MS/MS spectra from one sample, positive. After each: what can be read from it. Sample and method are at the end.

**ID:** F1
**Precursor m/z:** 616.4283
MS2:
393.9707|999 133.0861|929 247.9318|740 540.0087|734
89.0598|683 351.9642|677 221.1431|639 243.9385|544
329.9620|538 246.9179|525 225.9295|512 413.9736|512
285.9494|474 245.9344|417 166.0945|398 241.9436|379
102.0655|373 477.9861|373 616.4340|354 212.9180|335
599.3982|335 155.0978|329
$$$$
Precursor loses NH3 to 599.3982. Low-mass fragments fit 133.0861 C6H13O3+, 102.0655 C3H8N3O+, 89.0598 C4H9O2+. Often a marker: 133.0861 (polyethylene glycol unit), 89.0598 (polyethylene glycol unit); isomers are possible. Formula: undetermined. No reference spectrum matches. RT = 273 s

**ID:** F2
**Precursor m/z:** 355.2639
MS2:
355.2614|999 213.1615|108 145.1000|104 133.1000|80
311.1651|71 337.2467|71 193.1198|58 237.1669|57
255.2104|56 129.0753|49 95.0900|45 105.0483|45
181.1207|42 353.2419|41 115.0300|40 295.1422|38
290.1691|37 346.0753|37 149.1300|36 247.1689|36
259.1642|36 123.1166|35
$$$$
Composition C24H35O2+; not identified further. A better scan would help confirm this. RT = 244 s

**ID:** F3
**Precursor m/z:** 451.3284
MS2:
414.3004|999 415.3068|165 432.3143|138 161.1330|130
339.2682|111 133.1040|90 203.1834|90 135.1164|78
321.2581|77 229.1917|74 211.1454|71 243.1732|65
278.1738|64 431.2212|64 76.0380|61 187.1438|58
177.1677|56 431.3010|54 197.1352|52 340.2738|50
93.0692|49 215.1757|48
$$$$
Low-mass fragments fit 161.1330 C12H17+, 135.1164 C10H15+. Formula: undetermined. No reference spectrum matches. RT = 269 s

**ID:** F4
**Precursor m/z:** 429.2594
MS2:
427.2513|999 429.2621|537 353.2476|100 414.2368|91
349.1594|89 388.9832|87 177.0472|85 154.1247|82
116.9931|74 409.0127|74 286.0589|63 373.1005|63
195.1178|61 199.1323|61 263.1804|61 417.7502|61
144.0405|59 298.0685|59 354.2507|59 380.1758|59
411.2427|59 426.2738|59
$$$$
Best ion formula, uncertain: C24H38NaO5+. Another ion of the same compound would help confirm this. Some main peaks are unassigned, so the spectrum may be mixed. RT = 247 s

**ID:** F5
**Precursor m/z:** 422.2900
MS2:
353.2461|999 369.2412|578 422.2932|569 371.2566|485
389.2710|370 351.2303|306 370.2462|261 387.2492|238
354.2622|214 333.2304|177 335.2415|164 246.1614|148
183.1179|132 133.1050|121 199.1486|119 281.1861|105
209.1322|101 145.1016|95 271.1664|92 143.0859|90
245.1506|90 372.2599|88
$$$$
Low-mass fragments fit 145.1016 C11H13+, 143.0859 C11H11+. Formula: undetermined. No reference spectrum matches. RT = 260 s

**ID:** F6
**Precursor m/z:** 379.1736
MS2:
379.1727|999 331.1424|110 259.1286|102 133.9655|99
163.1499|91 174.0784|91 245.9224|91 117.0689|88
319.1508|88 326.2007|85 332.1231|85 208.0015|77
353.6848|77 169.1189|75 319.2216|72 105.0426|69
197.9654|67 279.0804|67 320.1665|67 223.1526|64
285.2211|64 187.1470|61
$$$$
Composition C18H28NaO7+; not identified further. A better scan would help confirm this. RT = 270 s

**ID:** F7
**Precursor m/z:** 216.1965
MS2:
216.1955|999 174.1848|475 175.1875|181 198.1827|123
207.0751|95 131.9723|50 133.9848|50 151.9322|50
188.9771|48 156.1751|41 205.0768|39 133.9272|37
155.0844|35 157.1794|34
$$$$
Composition C12H26NO2+; not identified further. A better scan would help confirm this. RT = 269 s

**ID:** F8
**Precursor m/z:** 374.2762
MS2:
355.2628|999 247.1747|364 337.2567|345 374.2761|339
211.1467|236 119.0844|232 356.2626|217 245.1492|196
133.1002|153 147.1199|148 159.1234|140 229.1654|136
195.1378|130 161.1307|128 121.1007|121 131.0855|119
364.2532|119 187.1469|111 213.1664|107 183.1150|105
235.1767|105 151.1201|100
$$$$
Low-mass fragments fit 159.1234 C6H15N4O+, 133.1002 C10H13+, 131.0855 C10H11+, 121.1007 C9H13+. Formula: undetermined. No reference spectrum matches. RT = 257 s

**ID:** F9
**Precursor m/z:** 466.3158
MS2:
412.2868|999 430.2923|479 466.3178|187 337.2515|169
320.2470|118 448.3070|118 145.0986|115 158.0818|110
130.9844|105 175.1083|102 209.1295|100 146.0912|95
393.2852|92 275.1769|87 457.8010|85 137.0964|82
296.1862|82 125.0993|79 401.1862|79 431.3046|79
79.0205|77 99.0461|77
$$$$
Composition C26H44NO6+; not identified further. RT = 255 s

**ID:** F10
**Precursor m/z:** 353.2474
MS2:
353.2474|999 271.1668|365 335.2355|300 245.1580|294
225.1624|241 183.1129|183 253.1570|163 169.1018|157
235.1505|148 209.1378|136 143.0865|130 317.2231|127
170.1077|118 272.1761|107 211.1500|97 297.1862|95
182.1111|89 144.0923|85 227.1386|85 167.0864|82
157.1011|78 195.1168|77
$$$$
Composition C24H33O2+; not identified further. A better scan would help confirm this. RT = 260 s

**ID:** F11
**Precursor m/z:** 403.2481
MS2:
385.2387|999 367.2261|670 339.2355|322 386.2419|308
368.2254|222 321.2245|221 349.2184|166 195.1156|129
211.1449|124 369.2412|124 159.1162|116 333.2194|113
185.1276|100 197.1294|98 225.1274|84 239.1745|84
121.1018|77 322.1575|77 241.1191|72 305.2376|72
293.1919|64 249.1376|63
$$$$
Ion C24H35O5+, likely [M+H]+ of C24H34O5; structure open. A better scan would help confirm this. Confidence 0.75. RT = 252 s.
Peak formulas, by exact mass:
- 385.2387 = C24H33O4+
- 367.2261 = C24H31O3+
- 225.1274 = C16H17O+
- 195.1156 = C15H15+
- 159.1162 = C12H15+
- 121.1018 = C9H13+

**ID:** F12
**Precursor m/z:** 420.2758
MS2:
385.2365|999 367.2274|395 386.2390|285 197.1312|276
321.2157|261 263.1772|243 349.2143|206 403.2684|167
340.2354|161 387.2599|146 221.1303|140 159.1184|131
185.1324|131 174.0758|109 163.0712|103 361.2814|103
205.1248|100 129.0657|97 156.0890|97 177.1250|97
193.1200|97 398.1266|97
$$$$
Ion C24H38NO5+, likely [M+NH4]+ of C24H34O5; structure open. Confidence 0.90. RT = 253 s.
Peak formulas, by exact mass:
- 385.2365 = C24H33O4+
- 367.2274 = C24H31O3+
- 349.2143 = C24H29O2+
- 197.1312 = C15H17+
- 185.1324 = C14H17+
- 174.0758 = C7H12NO4+
Ranked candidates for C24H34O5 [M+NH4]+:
- CC(CCC(=O)O)C1CCC2C3CC(=O)C4CC(=O)CCC4(C)C3CC(=O)C12C 5%
- 3,12,15-Trioxo-5beta-cholan-24-oic Acid, CC(CCC(=O)O)C1CC(=O)C2C3CCC4CC(=O)CCC4(C)C3CC(=O)C12C 5%
- something else 90%

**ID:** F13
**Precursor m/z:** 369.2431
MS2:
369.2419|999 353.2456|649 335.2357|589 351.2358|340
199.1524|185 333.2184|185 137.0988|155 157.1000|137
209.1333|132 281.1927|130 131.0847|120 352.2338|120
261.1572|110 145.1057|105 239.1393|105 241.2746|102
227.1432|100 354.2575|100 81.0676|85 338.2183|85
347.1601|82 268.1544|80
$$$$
Best ion formula, uncertain: C24H33O3+. RT = 260 s

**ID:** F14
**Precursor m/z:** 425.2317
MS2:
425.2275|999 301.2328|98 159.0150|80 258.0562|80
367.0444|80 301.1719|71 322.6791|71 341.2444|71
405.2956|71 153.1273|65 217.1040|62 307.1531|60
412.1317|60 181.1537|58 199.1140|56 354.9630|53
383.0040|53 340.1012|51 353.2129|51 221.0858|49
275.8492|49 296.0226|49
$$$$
Best ion formula, uncertain: C24H34NaO5+. Another ion of the same compound would help confirm this. RT = 252 s

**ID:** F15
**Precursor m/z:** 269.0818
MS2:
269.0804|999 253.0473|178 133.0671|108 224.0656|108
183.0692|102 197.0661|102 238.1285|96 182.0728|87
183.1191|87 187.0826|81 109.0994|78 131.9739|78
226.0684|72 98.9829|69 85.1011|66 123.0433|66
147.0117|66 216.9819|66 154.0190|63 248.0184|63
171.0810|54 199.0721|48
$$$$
Composition C16H13O4+; not identified further. A better scan would help confirm this. RT = 255 s

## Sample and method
Organism: Homo sapiens
Mass spectrometer: maXis impact HD
Preparation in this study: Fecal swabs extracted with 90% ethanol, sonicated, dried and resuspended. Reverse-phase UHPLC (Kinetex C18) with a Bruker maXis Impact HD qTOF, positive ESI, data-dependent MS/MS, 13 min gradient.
Extract: 90% ethanol-water
Method: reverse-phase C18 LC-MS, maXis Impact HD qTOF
Material: stool (fecal swab)
Project: American Gut Phase 1 - Metabolomics
Keywords: human, stool, fecal, metabolome
MassIVE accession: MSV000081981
